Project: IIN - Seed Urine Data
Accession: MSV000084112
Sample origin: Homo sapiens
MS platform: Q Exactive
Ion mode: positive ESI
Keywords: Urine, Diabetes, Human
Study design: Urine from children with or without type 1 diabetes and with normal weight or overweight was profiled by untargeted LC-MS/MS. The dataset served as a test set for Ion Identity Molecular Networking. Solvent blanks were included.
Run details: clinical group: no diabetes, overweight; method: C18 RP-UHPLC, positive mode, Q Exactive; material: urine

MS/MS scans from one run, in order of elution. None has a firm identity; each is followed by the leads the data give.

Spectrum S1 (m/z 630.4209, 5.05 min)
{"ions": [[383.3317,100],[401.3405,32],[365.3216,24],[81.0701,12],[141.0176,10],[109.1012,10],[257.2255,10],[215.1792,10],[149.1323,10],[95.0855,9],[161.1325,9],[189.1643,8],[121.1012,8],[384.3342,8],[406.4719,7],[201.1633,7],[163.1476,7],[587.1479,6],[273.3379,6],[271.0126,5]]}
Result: Ion C33H60NO10+, likely [M+NH4]+ of C33H56O10; structure open. Much of the strong signal is not assigned to this ion.

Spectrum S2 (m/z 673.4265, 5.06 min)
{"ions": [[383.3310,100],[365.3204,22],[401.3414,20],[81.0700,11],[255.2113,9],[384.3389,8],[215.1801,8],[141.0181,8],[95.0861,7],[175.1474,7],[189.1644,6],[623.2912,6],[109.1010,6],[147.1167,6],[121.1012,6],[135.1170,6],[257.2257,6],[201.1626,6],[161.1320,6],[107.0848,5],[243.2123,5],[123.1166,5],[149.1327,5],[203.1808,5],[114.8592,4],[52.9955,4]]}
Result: Small ions: 161.1320 C12H17+, 147.1167 C11H15+, 135.1170 C10H15+, 123.1166 C9H15+, 121.1012 C9H13+, 109.1010 C8H13+, 107.0848 C8H11+, 95.0861 C7H11+, 81.0700 C6H9+. Formula candidates: C37H62NaO9+ (score 0.15, explains 92%). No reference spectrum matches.

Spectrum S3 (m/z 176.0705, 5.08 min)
{"ions": [[130.0651,100,"C9H8N+ (CH2O2 lost)"],[135.0077,17],[176.0701,12,"C10H10NO2+ (precursor)"],[116.9971,10],[98.9867,6],[130.1229,5],[152.9737,5],[74.9311,5],[135.0553,5],[158.0813,5],[170.9849,4]]}
Result: [M+H]+ of C10H9NO2; best candidate, uncertain: Indole-3-acetic acid, O=C(O)Cc1c[nH]c2ccccc12. Estimated probability 0.56.
Structure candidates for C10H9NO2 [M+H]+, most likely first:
- Indole-3-acetic acid, O=C(O)Cc1c[nH]c2ccccc12 56%
- none of these 44%

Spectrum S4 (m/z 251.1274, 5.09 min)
{"ions": [[211.1080,100],[191.1065,71,"C12H15O2+ (C2H4O2 lost)"],[233.1171,50,"C14H17O3+ (H2O lost)"],[209.1174,30,"C12H17O3+ (C2H2O lost)"],[163.1118,24,"C11H15O+ (C3H4O3 lost)"],[173.0949,19],[131.0856,15,"C10H11+"],[93.0701,14,"C7H9+"],[87.0440,14,"C4H7O2+"],[168.9466,13],[80.9478,12],[95.0855,11,"C7H11+"],[149.0958,11,"C10H13O+"],[251.1258,10,"C14H19O4+ (precursor)"],[107.0858,9,"C8H11+"],[81.0699,9,"C6H9+"],[137.0964,9,"C9H13O+"],[117.0698,9,"C9H9+"],[115.0388,9,"C5H7O3+"],[145.1006,9,"C11H13+"],[205.1585,8],[101.0819,7],[109.1014,7,"C8H13+"],[205.1211,7],[57.0703,6,"C4H9+"],[67.0546,6,"C5H7+"],[69.0701,5,"C5H9+"]]}
Result: Ion C14H19O4+, likely [M+H]+ of C14H18O4; structure open. Estimated probability 0.84.

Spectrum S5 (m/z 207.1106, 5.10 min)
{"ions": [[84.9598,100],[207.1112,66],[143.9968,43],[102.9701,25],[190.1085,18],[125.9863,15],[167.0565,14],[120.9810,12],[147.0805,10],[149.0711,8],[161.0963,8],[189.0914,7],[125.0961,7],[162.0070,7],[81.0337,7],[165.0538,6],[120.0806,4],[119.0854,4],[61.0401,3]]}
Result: Best ion formula, uncertain: C9H16N2NaO2+. This ion alone may not settle the call. Much of the strong signal is not assigned to this ion.

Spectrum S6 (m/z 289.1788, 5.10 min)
{"ions": [[217.1227,100,"C14H17O2+ (C4H8O lost)"],[165.0910,90,"C10H13O2+"],[116.0706,71],[57.0340,54,"C3H5O+"],[205.1221,52,"C13H17O2+ (C5H8O lost)"],[271.1691,40,"C18H23O2+ (H2O lost)"],[102.0549,34],[137.0963,34,"C9H13O+"],[242.2481,28],[289.1790,28,"C18H25O3+ (precursor)"],[189.1275,27,"C13H17O+"],[113.0961,15,"C7H13O+"],[149.0956,13,"C10H13O+"],[189.0914,13,"C12H13O2+"],[99.0805,12,"C6H11O+"],[256.1456,10,"C17H20O2+•"],[95.0854,10,"C7H11+"],[147.1168,10,"C11H15+"],[81.0701,9,"C6H9+"],[109.1013,8,"C8H13+"],[229.1432,7],[61.0400,7],[223.2501,7],[199.1122,7,"C14H15O+ (C4H10O2 lost)"],[218.1250,7],[215.1437,7,"C15H19O+ (C3H6O2 lost)"],[71.0861,6,"C5H11+"],[254.1539,6]]}
Result: Best ion formula, uncertain: C18H25O3+. Estimated probability 0.83.

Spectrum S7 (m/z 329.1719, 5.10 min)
{"ions": [[329.1725,100,"C18H26NaO4+ (precursor)"],[275.2003,23],[95.0853,21,"C7H11+"],[81.0700,20,"C6H9+"],[109.1013,9,"C8H13+"],[85.0284,9,"C4H5O2+"],[130.0502,8],[69.0703,8,"C5H9+"],[97.1011,7,"C7H13+"],[151.1117,7,"C10H15O+"],[102.0553,7],[133.1009,6,"C10H13+"],[119.0858,6,"C9H11+"],[293.2115,6],[167.1065,6,"C10H15O2+"],[325.8590,6],[148.0604,6],[61.0399,6],[107.0856,6,"C8H11+"],[55.0546,5,"C4H7+"],[277.1810,5,"C17H25O3+ (CHNaO lost)"],[205.1594,5,"C14H21O+"],[83.0857,5,"C6H11+"],[84.0443,5],[257.1895,5],[146.0809,5],[67.0544,4,"C5H7+"],[63.0207,4]]}
Result: Best ion formula, uncertain: C18H26NaO4+. This ion alone may not settle the call. Estimated probability 0.80.

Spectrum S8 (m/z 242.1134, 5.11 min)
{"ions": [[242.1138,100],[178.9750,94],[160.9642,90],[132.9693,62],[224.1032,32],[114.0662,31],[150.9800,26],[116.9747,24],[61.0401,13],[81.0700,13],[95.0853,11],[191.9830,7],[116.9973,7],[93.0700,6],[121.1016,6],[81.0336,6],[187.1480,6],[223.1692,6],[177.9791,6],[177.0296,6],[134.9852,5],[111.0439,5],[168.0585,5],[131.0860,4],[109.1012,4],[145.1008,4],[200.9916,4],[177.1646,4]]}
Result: Likely inorganic or metal-containing ion. A better scan would help confirm this. Estimated probability 0.78.

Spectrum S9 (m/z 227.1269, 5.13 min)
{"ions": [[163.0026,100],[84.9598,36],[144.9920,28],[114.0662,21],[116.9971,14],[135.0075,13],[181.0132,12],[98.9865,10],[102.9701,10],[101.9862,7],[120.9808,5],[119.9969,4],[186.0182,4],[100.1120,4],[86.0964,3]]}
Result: Best ion formula, uncertain: C12H19O4+. This spectrum alone may not be enough to confirm it. Much of the strong signal is not assigned to this ion.

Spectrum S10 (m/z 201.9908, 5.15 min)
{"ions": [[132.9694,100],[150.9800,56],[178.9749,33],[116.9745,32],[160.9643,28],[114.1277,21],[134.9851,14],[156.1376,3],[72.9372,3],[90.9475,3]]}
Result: Likely inorganic or metal-containing ion. Estimated probability 0.80.

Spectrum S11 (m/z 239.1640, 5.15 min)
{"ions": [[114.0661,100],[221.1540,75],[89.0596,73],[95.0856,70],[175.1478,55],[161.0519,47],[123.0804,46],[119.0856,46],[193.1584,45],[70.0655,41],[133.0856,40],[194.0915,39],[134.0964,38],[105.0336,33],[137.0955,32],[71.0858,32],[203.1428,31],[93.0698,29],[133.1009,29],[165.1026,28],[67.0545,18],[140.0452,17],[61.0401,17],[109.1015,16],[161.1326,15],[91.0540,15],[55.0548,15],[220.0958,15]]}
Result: Precursor loses H2O to 221.1540, 2 H2O to 203.1428, CH2O2 to 193.1584, CH2O2 + H2O to 175.1478. Small ions: 165.1026 C9H13N2O+, 161.1326 C12H17+, 133.1009 C10H13+, 123.0804 C8H11O+, 119.0856 C9H11+, 109.1015 C8H13+, 95.0856 C7H11+, 93.0698 C7H9+, 91.0540 C7H7+, 89.0596 C4H9O2+, 71.0858 C5H11+, 67.0545 C5H7+, 55.0548 C4H7+. No confident formula. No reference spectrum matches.

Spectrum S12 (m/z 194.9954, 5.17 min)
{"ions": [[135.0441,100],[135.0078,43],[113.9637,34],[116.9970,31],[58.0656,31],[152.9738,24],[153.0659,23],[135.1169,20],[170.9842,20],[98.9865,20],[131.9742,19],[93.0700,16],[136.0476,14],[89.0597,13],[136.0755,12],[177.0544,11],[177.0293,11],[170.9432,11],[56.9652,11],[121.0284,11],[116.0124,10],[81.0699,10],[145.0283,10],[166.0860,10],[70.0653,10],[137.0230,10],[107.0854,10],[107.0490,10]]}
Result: Reads as calcium adduct ion (CaC2H8N4O2Cl+). Estimated probability 0.63.

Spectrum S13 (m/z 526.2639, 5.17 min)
{"ions": [[287.2000,100,"C19H27O2+"],[205.1224,58,"C13H17O2+"],[191.1067,58,"C12H15O2+"],[141.0182,47,"C6H5O4+"],[463.2325,44,"C25H35O8+ (CH5NO2 lost)"],[245.1535,22,"C16H21O2+"],[85.0285,14,"C4H5O2+"],[288.2024,11],[217.1218,10,"C14H17O2+"],[165.0911,8,"C10H13O2+"],[163.0755,8,"C10H11O2+"],[113.0232,8,"C5H5O3+"],[159.0285,7,"C6H7O5+"],[464.2334,7],[131.0334,5,"C5H7O4+"],[367.1402,5,"C18H23O8+"],[95.0126,5,"C5H3O2+"],[149.0601,5,"C9H9O2+"],[285.1835,4],[206.1257,3],[73.0287,3]]}
Result: Ion C26H40NO10+, likely [M+NH4]+ of C26H36O10; structure open. Likely class: Prenol lipids. Estimated probability 0.88.

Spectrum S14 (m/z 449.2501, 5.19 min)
{"ions": [[133.0647,100,"C9H9O+"],[449.2449,25],[297.1322,19],[134.0682,14],[69.0339,4,"C4H5O+"],[114.0663,4],[298.1370,4],[279.1222,4],[107.0857,4],[431.2408,3]]}
Result: Best ion formula, uncertain: C23H38NaO7+. A better scan would help confirm this. Estimated probability 0.75.

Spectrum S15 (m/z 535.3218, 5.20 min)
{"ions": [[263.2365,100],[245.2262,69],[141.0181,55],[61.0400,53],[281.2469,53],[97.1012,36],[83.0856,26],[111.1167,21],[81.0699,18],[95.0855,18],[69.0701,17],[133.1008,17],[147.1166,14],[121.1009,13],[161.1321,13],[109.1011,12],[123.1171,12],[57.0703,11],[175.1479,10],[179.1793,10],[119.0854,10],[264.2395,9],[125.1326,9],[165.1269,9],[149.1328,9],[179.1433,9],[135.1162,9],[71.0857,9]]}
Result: Small ions: 161.1321 C12H17+, 149.1328 C11H17+, 147.1166 C11H15+, 135.1162 C10H15+, 133.1008 C10H13+, 125.1326 C9H17+, 123.1171 C9H15+, 121.1009 C9H13+, 119.0854 C9H11+, 111.1167 C8H15+, 109.1011 C8H13+, 97.1012 C7H13+, 95.0855 C7H11+, 83.0856 C6H11+, 81.0699 C6H9+, 71.0857 C5H11+, 69.0701 C5H9+, 57.0703 C4H9+. No confident formula. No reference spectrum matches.

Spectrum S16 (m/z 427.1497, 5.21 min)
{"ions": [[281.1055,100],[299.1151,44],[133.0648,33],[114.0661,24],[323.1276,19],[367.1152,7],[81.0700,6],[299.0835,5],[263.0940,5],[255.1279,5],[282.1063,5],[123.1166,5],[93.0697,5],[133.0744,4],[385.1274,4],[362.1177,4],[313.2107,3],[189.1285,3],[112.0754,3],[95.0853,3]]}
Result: Small ions: 114.0661 C4H8N3O+, 81.0700 C6H9+. No confident formula. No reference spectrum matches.

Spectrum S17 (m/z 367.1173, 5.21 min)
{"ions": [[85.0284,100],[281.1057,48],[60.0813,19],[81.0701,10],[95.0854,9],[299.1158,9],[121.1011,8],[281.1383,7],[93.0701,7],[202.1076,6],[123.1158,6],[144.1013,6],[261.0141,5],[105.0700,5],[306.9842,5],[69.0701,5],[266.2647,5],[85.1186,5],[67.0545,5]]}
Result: Small ions: 121.1011 C9H13+, 105.0700 C8H9+, 95.0854 C7H11+, 93.0701 C7H9+, 85.0284 C4H5O2+, 81.0701 C6H9+, 60.0813 C3H10N+. Formula candidates: C13H23N2O8S+ (score 0.11, explains 77%). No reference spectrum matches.

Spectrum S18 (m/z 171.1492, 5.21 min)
{"ions": [[171.1490,100,"C9H19N2O+ (precursor)"],[100.0756,61,"C5H10NO+ (C4H9N lost)"],[89.0710,52,"C3H9N2O+ (C6H10 lost)"],[72.0446,36,"C3H6NO+ (C6H13N lost)"],[84.0445,33,"C4H6NO+ (C5H13N lost)"],[130.0500,31],[98.0237,25],[154.0860,21],[83.0856,19,"C6H11+ (C3H8N2O lost)"],[126.0912,18,"C7H12NO+ (C2H7N lost)"],[69.0701,18,"C5H9+"],[97.0647,17,"C6H9O+ (C3H10N2 lost)"],[55.0547,16,"C4H7+"],[88.9528,15],[95.0127,14],[126.0546,13],[125.0708,13],[61.0400,13],[109.0758,12,"C6H9N2+ (C3H10O lost)"],[112.0755,11,"C6H10NO+ (C3H9N lost)"],[124.0867,11],[108.0421,10],[96.0681,9],[125.0598,9],[97.1009,9,"C7H13+ (C2H6N2O lost)"],[148.9770,9],[55.0184,9,"C3H3O+"],[110.0599,8]]}
Result: Ion C9H19N2O+, likely [M+H]+ of C9H18N2O; structure open. Estimated probability 0.81.

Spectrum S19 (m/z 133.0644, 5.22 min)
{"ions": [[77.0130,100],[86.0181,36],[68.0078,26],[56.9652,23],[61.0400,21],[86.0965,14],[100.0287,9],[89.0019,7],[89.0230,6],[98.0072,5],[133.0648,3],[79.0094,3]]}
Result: Small ions: 86.0965 C5H12N+. No confident formula. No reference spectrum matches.
